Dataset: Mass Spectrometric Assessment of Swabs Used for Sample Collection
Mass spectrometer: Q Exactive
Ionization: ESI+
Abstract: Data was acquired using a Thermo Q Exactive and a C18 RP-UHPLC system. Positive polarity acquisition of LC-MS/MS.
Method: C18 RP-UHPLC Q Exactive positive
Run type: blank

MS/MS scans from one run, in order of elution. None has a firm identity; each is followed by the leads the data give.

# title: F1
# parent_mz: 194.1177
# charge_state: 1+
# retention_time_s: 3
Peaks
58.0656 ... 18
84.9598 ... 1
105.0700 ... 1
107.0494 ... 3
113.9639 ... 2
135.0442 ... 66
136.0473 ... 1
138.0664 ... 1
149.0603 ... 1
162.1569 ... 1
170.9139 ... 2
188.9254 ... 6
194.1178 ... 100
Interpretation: Tentatively (4-carboxyphenyl)methyl-trimethylazanium, C[N+](C)(C)Cc1ccc(C(=O)O)cc1 (C11H16NO2, [M]+). (p = 0.57).
Fragment ions: 58.0656 = C3H8N+; 107.0494 = C7H7O+ (loss of C4H9NO); 135.0442 = C8H7O2+ (loss of C3H9N); 194.1178 = precursor
Candidates for C11H16NO2 [M]+, with the chance of each: (4-carboxyphenyl)methyl-trimethylazanium, C[N+](C)(C)Cc1ccc(C(=O)O)cc1 (0.57); (3-carboxyphenyl)methyl-trimethylazanium, C[N+](C)(C)Cc1cccc(C(=O)O)c1 (0.06); other (0.37)

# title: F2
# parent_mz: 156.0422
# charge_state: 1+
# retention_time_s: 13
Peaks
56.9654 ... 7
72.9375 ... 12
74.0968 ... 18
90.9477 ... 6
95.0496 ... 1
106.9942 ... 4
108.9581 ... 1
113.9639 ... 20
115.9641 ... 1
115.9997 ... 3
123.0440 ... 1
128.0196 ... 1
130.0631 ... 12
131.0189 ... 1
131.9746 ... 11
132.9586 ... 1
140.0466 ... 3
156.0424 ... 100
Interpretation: By mass alone: 95.0496 C6H7O+.

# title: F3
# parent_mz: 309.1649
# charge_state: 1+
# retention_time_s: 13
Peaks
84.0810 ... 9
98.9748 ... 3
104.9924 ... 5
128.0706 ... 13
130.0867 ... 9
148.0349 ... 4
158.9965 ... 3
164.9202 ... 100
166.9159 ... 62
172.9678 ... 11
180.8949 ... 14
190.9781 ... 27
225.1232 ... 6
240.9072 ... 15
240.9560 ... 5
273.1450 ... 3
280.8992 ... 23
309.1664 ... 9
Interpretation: Best ion formula, uncertain: C12H25N2O7+. A better scan would help confirm this. Much of the strong signal is not assigned to this ion.

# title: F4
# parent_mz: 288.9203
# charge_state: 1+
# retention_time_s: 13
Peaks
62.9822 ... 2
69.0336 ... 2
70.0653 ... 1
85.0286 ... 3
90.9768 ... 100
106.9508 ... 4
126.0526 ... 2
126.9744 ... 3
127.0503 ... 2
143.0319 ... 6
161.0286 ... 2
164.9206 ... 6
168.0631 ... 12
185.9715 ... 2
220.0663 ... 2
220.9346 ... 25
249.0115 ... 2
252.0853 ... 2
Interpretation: Likely inorganic or metal-containing ion. (p = 0.80)

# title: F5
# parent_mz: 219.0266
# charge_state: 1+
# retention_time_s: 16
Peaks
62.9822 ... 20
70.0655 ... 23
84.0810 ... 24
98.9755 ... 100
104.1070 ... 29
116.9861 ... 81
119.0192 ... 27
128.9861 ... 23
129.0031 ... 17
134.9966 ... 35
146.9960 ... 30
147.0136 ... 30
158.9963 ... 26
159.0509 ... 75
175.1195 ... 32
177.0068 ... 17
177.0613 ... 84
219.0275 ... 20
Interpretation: By mass alone: 70.0655 C4H8N+. Commonly read as 70.0655 (proline immonium), though other structures fit.

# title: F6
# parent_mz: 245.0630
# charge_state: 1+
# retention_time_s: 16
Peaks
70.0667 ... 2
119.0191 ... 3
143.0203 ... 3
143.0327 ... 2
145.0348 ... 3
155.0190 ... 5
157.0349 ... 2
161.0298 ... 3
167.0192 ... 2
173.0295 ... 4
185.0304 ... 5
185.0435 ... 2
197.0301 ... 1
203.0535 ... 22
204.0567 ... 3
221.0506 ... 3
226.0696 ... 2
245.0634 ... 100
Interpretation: Precursor loses C2H2O to 203.0535.

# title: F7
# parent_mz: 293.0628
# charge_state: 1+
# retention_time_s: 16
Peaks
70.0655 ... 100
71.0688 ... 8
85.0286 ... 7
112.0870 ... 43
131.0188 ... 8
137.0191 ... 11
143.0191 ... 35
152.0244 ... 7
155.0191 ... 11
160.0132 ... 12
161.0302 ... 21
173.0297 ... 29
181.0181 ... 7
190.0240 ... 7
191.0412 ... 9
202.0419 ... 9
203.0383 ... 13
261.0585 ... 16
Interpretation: By mass alone: 112.0870 C5H10N3+, 85.0286 C4H5O2+, 70.0655 C4H8N+. Commonly read as 70.0655 (proline immonium), though other structures fit.

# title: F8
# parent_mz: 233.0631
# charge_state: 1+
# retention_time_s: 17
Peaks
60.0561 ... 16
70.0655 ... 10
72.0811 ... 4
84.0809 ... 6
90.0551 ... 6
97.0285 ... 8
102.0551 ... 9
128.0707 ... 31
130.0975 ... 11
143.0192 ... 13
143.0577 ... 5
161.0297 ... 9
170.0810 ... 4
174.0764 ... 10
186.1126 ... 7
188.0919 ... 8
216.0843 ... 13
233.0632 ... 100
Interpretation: By mass alone: 128.0707 C6H10NO2+, 102.0551 C4H8NO2+, 97.0285 C5H5O2+, 90.0551 C3H8NO2+, 70.0655 C4H8N+. Commonly read as 70.0655 (proline immonium), though other structures fit.

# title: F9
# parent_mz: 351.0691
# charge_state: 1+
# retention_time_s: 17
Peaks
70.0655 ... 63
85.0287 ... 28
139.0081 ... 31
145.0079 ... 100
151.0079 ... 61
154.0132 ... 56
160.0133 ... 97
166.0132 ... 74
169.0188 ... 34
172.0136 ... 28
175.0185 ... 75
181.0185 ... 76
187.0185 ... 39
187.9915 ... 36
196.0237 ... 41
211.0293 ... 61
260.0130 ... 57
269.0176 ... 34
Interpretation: By mass alone: 154.0132 C6H4NO4+, 85.0287 C4H5O2+, 70.0655 C4H8N+. Commonly read as 70.0655 (proline immonium), though other structures fit.

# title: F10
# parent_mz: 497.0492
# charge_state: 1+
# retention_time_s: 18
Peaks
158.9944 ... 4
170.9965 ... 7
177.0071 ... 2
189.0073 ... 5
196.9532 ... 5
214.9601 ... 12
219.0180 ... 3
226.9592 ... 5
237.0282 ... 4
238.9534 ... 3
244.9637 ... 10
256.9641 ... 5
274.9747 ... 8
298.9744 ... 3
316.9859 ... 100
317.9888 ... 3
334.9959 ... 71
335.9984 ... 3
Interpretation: Precursor loses C6H10O5 to 334.9959, C6H12O6 to 316.9859.

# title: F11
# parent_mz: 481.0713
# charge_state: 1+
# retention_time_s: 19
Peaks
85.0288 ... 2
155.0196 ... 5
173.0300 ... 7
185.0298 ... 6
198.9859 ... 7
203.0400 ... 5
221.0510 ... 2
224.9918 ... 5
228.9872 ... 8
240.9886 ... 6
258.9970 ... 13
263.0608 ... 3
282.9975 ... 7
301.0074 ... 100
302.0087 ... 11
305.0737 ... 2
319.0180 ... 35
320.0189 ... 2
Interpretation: Precursor loses C6H10O5 to 319.0180, C6H12O6 to 301.0074.

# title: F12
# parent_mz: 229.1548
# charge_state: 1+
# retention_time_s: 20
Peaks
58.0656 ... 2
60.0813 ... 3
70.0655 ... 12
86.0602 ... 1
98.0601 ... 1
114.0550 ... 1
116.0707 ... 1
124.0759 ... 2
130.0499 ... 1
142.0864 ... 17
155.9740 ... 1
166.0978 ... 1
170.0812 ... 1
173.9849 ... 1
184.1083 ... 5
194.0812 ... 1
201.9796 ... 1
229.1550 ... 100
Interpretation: Tentatively Tmap, CC(C(=O)N1CCCC1C(=O)[O-])[N+](C)(C)C (C11H21N2O3, [M]+). (p = 0.68).
Fragment ions: 58.0656 = C3H8N+; 60.0813 = C3H10N+; 70.0655 = C4H8N+; 86.0602 = C4H8NO+; 98.0601 = C5H8NO+; 114.0550 = C5H8NO2+; 116.0707 = C5H10NO2+; 124.0759 = C7H10NO+; 142.0864 = C7H12NO2+ (loss of C4H9NO); 170.0812 = C8H12NO3+ (loss of C3H9N); 229.1550 = precursor
Candidates for C11H20N2O3 [M]+, with the chance of each: Tmap, CC(C(=O)N1CCCC1C(=O)[O-])[N+](C)(C)C (0.68); other (0.32)

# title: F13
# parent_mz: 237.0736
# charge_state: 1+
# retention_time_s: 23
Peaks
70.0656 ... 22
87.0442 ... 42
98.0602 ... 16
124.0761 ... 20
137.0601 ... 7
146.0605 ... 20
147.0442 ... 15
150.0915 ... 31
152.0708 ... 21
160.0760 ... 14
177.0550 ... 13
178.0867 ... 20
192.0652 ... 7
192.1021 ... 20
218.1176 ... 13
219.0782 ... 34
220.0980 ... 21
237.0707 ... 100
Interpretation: By mass alone: 98.0602 C5H8NO+, 87.0442 C4H7O2+, 70.0656 C4H8N+. Commonly read as 70.0656 (proline immonium), though other structures fit.

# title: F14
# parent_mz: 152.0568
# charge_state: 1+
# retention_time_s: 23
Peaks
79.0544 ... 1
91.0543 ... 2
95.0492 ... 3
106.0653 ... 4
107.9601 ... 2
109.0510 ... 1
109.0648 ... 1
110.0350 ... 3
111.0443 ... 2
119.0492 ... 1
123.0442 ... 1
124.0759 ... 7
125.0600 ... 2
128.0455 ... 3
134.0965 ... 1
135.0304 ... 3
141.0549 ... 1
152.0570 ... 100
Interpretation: Ion formula C5H6N5O+; adduct and structure open.

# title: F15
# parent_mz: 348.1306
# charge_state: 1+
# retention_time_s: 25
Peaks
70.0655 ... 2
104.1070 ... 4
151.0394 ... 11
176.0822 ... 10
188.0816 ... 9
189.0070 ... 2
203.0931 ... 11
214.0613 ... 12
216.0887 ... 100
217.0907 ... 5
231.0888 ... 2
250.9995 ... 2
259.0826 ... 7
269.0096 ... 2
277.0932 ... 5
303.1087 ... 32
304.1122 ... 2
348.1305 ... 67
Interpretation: Likely Kinetin Riboside, OCC1OC(n2cnc3c(NCc4ccco4)ncnc32)C(O)C1O or a close isomer (C15H17N5O5, [M+H]+). (p = 0.88).
Fragment ions: 151.0394 = C8H7O3+; 176.0822 = C9H10N3O+; 188.0816 = C10H10N3O+; 203.0931 = C10H11N4O+; 214.0613 = C11H8N3O2+; 216.0887 = C10H10N5O+; 259.0826 = C12H11N4O3+ (loss of C3H7NO2); 277.0932 = C12H13N4O4+ (loss of C3H5NO); 303.1087 = C14H15N4O4+ (loss of CH3NO); 348.1305 = precursor
Candidates for C15H17N5O5 [M+H]+, with the chance of each: Kinetin Riboside, OCC1OC(n2cnc3c(NCc4ccco4)ncnc32)C(O)C1O (0.46); CC#Cc1nc(N)c2c(C(N)=O)cn(C3OC(CO)C(O)C3O)c2n1 (0.06); other (0.48)

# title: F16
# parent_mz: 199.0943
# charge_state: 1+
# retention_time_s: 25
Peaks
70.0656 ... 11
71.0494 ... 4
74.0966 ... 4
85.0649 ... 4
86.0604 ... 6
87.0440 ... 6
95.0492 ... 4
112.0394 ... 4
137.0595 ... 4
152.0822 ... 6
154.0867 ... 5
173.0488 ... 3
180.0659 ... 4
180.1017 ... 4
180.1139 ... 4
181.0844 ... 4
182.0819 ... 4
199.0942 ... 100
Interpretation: Precursor loses H2O to 181.0844. By mass alone: 154.0867 C8H12NO2+, 152.0822 C7H10N3O+, 87.0440 C4H7O2+, 85.0649 C5H9O+, 71.0494 C4H7O+, 70.0656 C4H8N+. Commonly read as 70.0656 (proline immonium), though other structures fit.

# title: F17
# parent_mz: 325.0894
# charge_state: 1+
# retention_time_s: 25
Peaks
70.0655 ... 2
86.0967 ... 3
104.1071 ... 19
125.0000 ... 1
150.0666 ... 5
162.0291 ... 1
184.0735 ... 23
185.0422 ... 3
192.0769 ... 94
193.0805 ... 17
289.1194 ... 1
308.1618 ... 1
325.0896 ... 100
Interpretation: Best ion formula, uncertain: C13H18NaO8+. (p = 0.85).
Fragment ions: 184.0735 = C9H12O4+•; 325.0896 = precursor

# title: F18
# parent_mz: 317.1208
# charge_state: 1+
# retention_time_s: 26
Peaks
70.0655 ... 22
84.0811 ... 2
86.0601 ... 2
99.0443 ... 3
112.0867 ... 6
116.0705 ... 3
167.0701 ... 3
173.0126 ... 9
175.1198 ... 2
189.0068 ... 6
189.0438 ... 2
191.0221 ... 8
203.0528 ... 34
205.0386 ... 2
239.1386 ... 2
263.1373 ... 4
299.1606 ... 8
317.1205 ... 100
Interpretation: By mass alone: 116.0705 C5H10NO2+, 112.0867 C5H10N3+, 99.0443 C5H7O2+, 86.0601 C4H8NO+, 84.0811 C5H10N+, 70.0655 C4H8N+. Commonly read as 70.0655 (proline immonium), though other structures fit.

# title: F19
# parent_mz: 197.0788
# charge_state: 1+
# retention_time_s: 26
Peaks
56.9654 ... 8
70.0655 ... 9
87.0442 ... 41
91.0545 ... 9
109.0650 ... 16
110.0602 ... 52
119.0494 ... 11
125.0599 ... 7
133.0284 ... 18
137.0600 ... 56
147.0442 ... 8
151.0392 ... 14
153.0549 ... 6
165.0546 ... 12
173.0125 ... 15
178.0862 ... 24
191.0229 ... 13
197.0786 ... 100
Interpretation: By mass alone: 153.0549 C8H9O3+, 125.0599 C7H9O2+, 87.0442 C4H7O2+.

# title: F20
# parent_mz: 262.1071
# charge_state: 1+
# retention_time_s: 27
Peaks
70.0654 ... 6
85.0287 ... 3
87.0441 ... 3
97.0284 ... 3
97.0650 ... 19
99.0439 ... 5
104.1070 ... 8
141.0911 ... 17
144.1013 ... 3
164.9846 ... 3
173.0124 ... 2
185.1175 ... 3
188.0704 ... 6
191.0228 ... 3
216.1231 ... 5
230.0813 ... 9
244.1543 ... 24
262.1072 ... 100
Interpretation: Best ion formula, uncertain: C14H16NO4+. (p = 0.65).
Fragment ions: 70.0654 = C4H8N+; 85.0287 = C4H5O2+; 87.0441 = C4H7O2+; 97.0284 = C5H5O2+; 97.0650 = C6H9O+; 99.0439 = C5H7O2+; 141.0911 = C8H13O2+; 188.0704 = C11H10NO2+ (loss of C3H6O2); 230.0813 = C13H12NO3+ (loss of CH4O); 262.1072 = precursor

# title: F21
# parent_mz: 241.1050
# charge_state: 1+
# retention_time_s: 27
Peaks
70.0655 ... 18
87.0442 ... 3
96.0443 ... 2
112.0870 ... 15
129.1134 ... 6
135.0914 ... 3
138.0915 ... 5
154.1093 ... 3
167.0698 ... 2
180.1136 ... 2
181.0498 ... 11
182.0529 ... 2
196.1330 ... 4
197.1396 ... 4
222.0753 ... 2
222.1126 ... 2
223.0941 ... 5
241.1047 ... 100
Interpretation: Precursor loses H2O to 223.0941. By mass alone: 138.0915 C8H12NO+, 135.0914 C8H11N2+, 129.1134 C5H13N4+, 112.0870 C5H10N3+, 96.0443 C5H6NO+, 87.0442 C4H7O2+, 70.0655 C4H8N+. Commonly read as 70.0655 (proline immonium), though other structures fit.

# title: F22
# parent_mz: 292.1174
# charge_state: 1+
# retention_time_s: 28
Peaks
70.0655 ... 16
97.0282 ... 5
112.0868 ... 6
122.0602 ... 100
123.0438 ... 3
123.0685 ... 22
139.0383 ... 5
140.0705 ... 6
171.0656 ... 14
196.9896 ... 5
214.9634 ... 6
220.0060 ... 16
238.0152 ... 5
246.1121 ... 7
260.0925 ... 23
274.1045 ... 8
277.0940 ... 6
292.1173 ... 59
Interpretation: Ion formula C15H18NO5+; adduct and structure open. A better scan would help confirm this. (p = 0.97).
Fragment ions: 70.0655 = C4H8N+; 97.0282 = C5H5O2+; 122.0602 = C7H8NO+; 123.0685 = C7H9NO+•; 139.0383 = C7H7O3+; 140.0705 = C7H10NO2+; 171.0656 = C8H11O4+; 246.1121 = C14H16NO3+ (loss of CH2O2); 260.0925 = C14H14NO4+ (loss of CH4O); 292.1173 = precursor

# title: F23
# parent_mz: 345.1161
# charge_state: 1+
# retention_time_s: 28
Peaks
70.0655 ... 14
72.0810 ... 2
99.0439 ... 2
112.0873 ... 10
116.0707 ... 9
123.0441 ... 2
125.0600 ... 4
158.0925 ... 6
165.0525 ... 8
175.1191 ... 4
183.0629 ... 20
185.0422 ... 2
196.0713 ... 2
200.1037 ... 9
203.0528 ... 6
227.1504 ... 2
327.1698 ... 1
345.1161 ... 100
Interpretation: Precursor loses C6H10O5 to 183.0629, C6H12O6 to 165.0525. By mass alone: 158.0925 C6H12N3O2+, 125.0600 C7H9O2+, 123.0441 C7H7O2+, 116.0707 C5H10NO2+, 112.0873 C5H10N3+, 72.0810 C4H10N+, 70.0655 C4H8N+. Commonly read as 70.0655 (proline immonium), though other structures fit.

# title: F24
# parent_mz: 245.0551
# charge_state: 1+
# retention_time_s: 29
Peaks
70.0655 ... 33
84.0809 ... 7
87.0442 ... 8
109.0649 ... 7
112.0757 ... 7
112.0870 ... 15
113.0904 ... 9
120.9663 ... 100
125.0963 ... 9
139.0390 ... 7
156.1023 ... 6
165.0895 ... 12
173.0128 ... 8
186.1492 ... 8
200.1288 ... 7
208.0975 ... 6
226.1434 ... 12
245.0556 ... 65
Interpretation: Precursor loses HPO3 to 165.0895. By mass alone: 139.0390 C7H7O3+, 112.0870 C5H10N3+, 109.0649 C7H9O+, 87.0442 C4H7O2+, 70.0655 C4H8N+. Commonly read as 70.0655 (proline immonium), though other structures fit.

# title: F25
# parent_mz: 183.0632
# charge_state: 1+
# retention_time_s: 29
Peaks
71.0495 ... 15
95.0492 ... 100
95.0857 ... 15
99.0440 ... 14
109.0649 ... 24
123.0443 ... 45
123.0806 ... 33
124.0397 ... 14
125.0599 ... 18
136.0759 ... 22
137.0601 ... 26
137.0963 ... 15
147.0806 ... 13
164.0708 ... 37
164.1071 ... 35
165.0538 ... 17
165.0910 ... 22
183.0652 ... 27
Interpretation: Precursor loses H2O to 165.0538. By mass alone: 124.0397 C6H6NO2+, 99.0440 C5H7O2+, 71.0495 C4H7O+.
